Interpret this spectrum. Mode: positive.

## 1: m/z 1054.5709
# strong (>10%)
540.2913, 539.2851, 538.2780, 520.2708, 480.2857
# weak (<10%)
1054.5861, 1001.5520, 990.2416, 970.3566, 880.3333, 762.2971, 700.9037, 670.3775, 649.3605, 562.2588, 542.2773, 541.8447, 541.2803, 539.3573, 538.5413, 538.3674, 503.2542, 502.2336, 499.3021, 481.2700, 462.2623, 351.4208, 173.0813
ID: Ion formula C52H90N2NaO14S2+; adduct and structure open. What was isolated is the M+1 isotope of that ion. RT 4.4 min.

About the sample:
Species: Mus musculus
Acquired on: maXis
Study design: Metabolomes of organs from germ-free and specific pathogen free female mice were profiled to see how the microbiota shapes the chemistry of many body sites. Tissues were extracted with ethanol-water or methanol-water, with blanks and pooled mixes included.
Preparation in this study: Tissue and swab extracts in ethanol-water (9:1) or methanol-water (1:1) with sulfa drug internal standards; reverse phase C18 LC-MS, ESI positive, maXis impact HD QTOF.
Sample metadata: genotype: germ free; method: extraction ethanol-water (9:1); C18 positive ESI; health: healthy; sex: female; extract: ethanol-water (9:1)
Dataset: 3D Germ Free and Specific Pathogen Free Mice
Keywords: mouse
